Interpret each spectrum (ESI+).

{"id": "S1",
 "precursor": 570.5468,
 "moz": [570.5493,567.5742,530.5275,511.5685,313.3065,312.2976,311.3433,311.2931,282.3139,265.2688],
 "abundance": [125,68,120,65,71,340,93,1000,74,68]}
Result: Best ion formula, uncertain: C35H72NO4+. This scan alone may not settle the call. RT = 737 s.
Peak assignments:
- 282.3139 C19H40N+
- 311.2931 C20H39O2+
- 570.5493 C35H72NO4+ precursor

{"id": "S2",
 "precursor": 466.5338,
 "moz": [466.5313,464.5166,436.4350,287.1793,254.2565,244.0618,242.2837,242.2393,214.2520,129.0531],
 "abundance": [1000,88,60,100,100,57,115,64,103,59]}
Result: Best ion formula, uncertain: C32H68N+. RT = 639 s

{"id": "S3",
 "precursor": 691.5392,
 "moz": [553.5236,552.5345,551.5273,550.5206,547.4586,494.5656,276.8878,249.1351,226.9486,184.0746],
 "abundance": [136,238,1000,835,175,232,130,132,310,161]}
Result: Best ion formula, uncertain: C37H76N2O7P+. This scan alone may not settle the call. RT = 787 s.
Peak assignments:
- 184.0746 C12H10NO+
- 249.1351 C10H22N2O3P+
- 494.5656 C34H72N+
- 550.5206 C35H68NO3+
- 552.5345 C35H70NO3+

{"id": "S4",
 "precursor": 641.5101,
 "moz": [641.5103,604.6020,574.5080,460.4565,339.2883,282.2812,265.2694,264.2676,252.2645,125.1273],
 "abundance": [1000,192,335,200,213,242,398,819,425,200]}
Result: Best ion formula, uncertain: C39H70NaO5+. Another ion of the same compound would help confirm this. Much of the strong signal is not assigned to this ion. RT = 690 s

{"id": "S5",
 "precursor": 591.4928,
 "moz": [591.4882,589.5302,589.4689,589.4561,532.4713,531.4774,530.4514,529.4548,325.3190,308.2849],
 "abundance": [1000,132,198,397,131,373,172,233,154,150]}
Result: No formula scored well. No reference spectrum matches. RT = 650 s

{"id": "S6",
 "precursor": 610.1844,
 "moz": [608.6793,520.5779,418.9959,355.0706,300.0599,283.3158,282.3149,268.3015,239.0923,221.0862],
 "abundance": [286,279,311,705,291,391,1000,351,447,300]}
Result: Likely siloxane background ion. This scan alone may not settle the call. RT = 648 s

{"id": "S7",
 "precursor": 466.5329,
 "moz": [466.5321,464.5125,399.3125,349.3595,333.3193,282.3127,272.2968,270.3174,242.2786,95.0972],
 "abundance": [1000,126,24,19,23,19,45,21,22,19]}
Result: Best ion formula, uncertain: C32H68N+. This scan alone may not settle the call. RT = 645 s

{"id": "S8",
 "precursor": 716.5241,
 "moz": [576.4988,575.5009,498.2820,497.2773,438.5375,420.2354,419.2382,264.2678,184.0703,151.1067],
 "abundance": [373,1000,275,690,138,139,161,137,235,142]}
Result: Best ion formula, uncertain: C39H75NO8P+. RT = 608 s

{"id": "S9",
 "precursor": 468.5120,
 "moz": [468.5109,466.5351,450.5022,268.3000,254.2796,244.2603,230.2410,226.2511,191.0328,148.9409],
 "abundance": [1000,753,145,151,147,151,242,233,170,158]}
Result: Best ion formula, uncertain: C31H66NO+. This scan alone may not settle the call. Much of the strong signal is not assigned to this ion. RT = 775 s

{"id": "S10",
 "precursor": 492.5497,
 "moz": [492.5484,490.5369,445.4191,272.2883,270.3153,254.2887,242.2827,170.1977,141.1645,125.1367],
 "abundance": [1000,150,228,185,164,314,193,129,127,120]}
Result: Fragments with one fitting formula: 141.1645 C10H21+. No formula scored well. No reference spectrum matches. RT = 681 s

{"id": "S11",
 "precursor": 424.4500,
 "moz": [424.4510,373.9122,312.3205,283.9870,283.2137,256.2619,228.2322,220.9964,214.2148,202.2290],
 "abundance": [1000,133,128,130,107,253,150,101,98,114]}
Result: Best ion formula, uncertain: C28H58NO+. This scan alone may not settle the call. RT = 646 s

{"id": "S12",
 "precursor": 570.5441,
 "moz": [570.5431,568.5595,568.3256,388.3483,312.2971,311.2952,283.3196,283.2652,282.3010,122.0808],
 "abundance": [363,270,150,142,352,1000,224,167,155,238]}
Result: Best ion formula, uncertain: C35H72NO4+. This scan alone may not settle the call. RT = 687 s

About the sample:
Species named by the depositors: Pseudomonas aeruginosa group
Instrument: maXis
Run details: health: cystic fibrosis; setting: pH 5.5; material: sputum culture in artificial CF medium
Data set: WinCF pH Experiments
Tags: cystic fibrosis
